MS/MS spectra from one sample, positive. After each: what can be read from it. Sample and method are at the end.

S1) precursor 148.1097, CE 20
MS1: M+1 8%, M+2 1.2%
strong (>30%): 65.0370 [C5H5+ (C5H9N lost)] 148.1094 [precursor] 42.0329 [C2H4N+] 55.0537 [C4H7+ (C6H7N lost)] 118.0637 [C8H8N+ (C2H6 lost)] 53.0366 [C4H5+ (C6H9N lost)] 132.0778
medium (5-30%): 51.0236 [C4H3+ (C6H11N lost)] 94.0629 [C6H8N+ (C4H6 lost)] 56.0240 105.0566 146.0937 65.0470 50.0170 80.0487 [C5H6N+ (C5H8 lost)] 79.0273 105.0421 117.0541 119.0744 55.0169 82.0653 [C5H8N+ (C5H6 lost)] 133.0836 54.0149 64.0295 120.0799 [C8H10N+ (C2H4 lost)] 66.0178 134.0878 67.0528 [C5H7+ (C5H7N lost)]
ID: The ion is C10H14N+. This scan alone may not settle the call. Retention time: 5.6 min.
Possible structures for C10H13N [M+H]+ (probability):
  N-methyl-1,2,3,4-tetrahydroquinoline, CN1CCCc2ccccc21 (0.15)
  4-azapentacyclo[5.4.0.02,6.03,10.05,9]undecane, C1C2C3CC4C1C1C2NC3C41 (0.11)
  3,7-dimethylocta-2,4,6-trienenitrile, CC(C)=CC=CC(C)=CC#N (0.07)
  none of these (0.67)

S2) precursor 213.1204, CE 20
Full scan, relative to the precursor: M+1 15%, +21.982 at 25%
strong (>30%): 170.0775 43.0287 135.0894 [C8H11N2+ (C2H6O3 lost)] 149.1060 [C9H13N2+ (CH2O2 + H2O lost)] 185.1010 42.0328 [C2H4N+] 123.0902 [C7H11N2+ (C3H6O3 lost)] 43.0171 [C2H3O+]
medium (5-30%): 177.1005 [C10H13N2O+ (2 H2O lost)] 121.0736 [C7H9N2+ (C3H8O3 lost)] 213.1204 [precursor] 109.0731 195.1096 [C10H15N2O2+ (H2O lost)] 171.0789 82.0638 [C5H8N+] 54.0327 [C3H4N+] 55.0170 [C3H3O+] 147.0896 [C9H11N2+ (CH6O3 lost)] 43.0533 [C3H7+] 66.0322 [C4H4N+] 53.0377 [C4H5+] 58.0520 84.0542 55.0547 [C4H7+] 61.0282 [C2H5O2+] 45.0324 51.0212 [C4H3+] 81.0560
ID: Likely formula C10H16N2O3 ([M+H]+, ion C10H17N2O3+). Retention time: 5.6 min.

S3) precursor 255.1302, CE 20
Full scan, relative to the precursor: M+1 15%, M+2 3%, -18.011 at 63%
strong (>30%): 148.1092 175.1198 56.0486 [C3H6N+] 84.0797 [C5H10N+]
medium (5-30%): 150.0887 213.1214 [C10H17N2O3+ (C2H2O lost)] 55.0535 [C4H7+] 82.0642 [C5H8N+] 41.0383 [C3H5+] 42.0335 [C2H4N+] 43.0170 [C2H3O+] 149.1137 158.0951 [C11H12N+ (CH7NO4 lost)] 67.0537 [C5H7+] 74.0241 [C2H4NO2+] 255.1294 132.0784 [C9H10N+] 45.0321 [C2H5O+] 65.0379 [C5H5+] 176.1242 144.0800 [C10H10N+] 176.1050 [C11H14NO+ (CH5NO3 lost)] 53.0373 [C4H5+] 94.0630 [C6H8N+] 118.0622 192.0991 [C11H14NO2+ (CH5NO2 lost)] 133.0861 [C6H13O3+] 44.0493 [C2H6N+]
ID: Tentative composition C12H19N2O4+. This ion alone may not settle the call. Retention time: 5.6 min.

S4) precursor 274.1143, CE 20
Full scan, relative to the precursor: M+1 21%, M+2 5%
strong (>30%): 110.0697 [C5H8N3+] 156.0746 [C6H10N3O2+] 56.0486 [C3H6N+]
medium (5-30%): 228.1093 [C13H14N3O+ (CH2O2 lost)] 83.0596 [C4H7N2+] 65.0366 [C5H5+] 91.0529 [C7H7+] 55.0536 [C4H7+] 60.0789 [C3H10N+] 274.1146 [precursor] 53.0370 [C4H5+] 42.0325 [C2H4N+] 69.0683 [C5H9+] 85.0282 [C4H5O2+] 112.0568 41.0379 [C3H5+] 95.0580 [C5H7N2+] 56.0194 57.0331 [C3H5O+] 83.0851 [C6H11+] 131.0432 [C4H7N2O3+] 181.1078 55.0156 87.0422 229.0696 61.0309 94.0461 121.0397 [C6H5N2O+]
ID: Tentatively O=C(Cc1ccccc1)NC(Cc1cnc[nH]1)C(=O)O or a related isomer (C14H15N3O3, [M+H]+). Likely class: Carboxylic acids and derivatives. Retention time: 5.6 min.
Possible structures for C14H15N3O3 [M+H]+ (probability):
  O=C(Cc1ccccc1)NC(Cc1cnc[nH]1)C(=O)O (0.49)
  none of these (0.51)

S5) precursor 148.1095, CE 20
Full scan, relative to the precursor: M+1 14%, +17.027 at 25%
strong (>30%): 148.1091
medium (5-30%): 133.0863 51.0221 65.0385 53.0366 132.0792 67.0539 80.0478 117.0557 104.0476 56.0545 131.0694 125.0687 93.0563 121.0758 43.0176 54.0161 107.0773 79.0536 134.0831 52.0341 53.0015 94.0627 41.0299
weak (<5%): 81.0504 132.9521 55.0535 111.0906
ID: Precursor loses C5H8 to 80.0478. Tentative formulas, best first: C10H14N+ 0.52. Under C10H14N+: peaks explained: 132.0792 C9H10N+, 104.0476 C7H6N+, 80.0478 C5H6N+, 79.0536 C6H7+, 67.0539 C5H7+, 65.0385 C5H5+, 55.0535 C4H7+, 53.0366 C4H5+, 51.0221 C4H3+. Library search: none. Retention time: 5.6 min.

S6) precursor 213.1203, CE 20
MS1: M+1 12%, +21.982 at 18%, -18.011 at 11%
strong (>30%): 170.0775 43.0284 123.0905 [C7H11N2+ (C3H6O3 lost)] 149.1050 [C9H13N2+ (CH2O2 + H2O lost)] 185.1002 42.0329 [C2H4N+] 135.0892 [C8H11N2+ (C2H6O3 lost)] 177.1001 [C10H13N2O+ (2 H2O lost)]
medium (5-30%): 195.1102 [C10H15N2O2+ (H2O lost)] 213.1209 [precursor] 121.0747 [C7H9N2+ (C3H8O3 lost)] 69.0435 [C3H5N2+] 43.0182 [C2H3O+] 43.0351 44.0489 [C2H6N+] 186.1035 46.0648 [C2H8N+] 57.0436 [C2H5N2+] 61.0278 [C2H5O2+] 57.0331 [C3H5O+] 80.0493 [C5H6N+] 194.0886 196.1141 84.0624 122.0891 53.0370 [C4H5+] 53.0004 [C3HO+] 110.1289
ID: Likely formula C10H16N2O3 ([M+H]+, ion C10H17N2O3+). Retention time: 5.6 min.

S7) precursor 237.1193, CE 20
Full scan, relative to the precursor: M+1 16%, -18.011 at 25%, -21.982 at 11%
strong (>30%): 148.1108 [C10H14N+ (C2H3NO3 lost)] 55.0539 [C4H7+] 175.1205 [C11H15N2+ (CH2O3 lost)] 158.0947 [C11H12N+ (CH5NO3 lost)] 132.0800 [C9H10N+] 149.1134 67.0534 [C5H7+] 53.0379 [C4H5+]
medium (5-30%): 130.0632 [C9H8N+] 118.0637 [C8H8N+] 120.0798 [C8H10N+] 146.0966 [C10H12N+ (C2H5NO3 lost)] 163.1188 111.0574 56.0485 [C3H6N+] 57.0522 143.0716 43.0164 [C2H3O+] 110.0593 [C6H8NO+] 115.0610 176.1065 [C11H14NO+ (CH3NO2 lost)] 219.1059 116.0478 [C8H6N+] 173.0791 142.0662 [C10H8N+ (C2H9NO3 lost)] 176.1294 94.0617 54.0350 [C3H4N+]
ID: The ion is C12H17N2O3+. This scan alone may not settle the call. Retention time: 5.6 min.
Possible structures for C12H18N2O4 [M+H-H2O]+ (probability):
  pyrraline, NC(CCCCn1c(C=O)ccc1CO)C(=O)O (0.23)
  none of these (0.77)

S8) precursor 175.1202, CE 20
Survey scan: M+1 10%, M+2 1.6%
strong (>30%): 175.1212 [precursor] 148.1106 [C10H14N+ (HCN lost)] 120.0777 43.0170 146.0942 [C10H12N+ (CH3N lost)] 158.0951 [C11H12N+ (NH3 lost)]
medium (5-30%): 94.0627 55.0540 [C4H7+] 80.0486 [C5H6N+ (C6H9N lost)] 116.0610 148.0955 42.0326 [C2H4N+] 132.0776 41.0380 [C3H5+] 132.0669 133.0852 130.0709 134.0973 [C9H12N+ (C2H3N lost)] 142.0659 146.0808 53.0365 [C4H5+] 44.0502 [C2H6N+] 62.0148 117.0561 57.0536 156.0782 40.0175 [C2H2N+] 160.0977
ID: Tentative composition C11H15N2+. Possibly formed in the source. Retention time: 5.6 min.

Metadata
Organism or sample type: Homo sapiens
Acquired on: Bruker TIMS tof MS
Run details: material: urine; extract: untreated raw urine; chromatography: Reversed phase; Bruker Intensity Solo 1.8 C18-2 (2.1 × 100 mm 1.8 μm 90 Å); sample source: Urine; factor: Metabolite peak Area
Dataset: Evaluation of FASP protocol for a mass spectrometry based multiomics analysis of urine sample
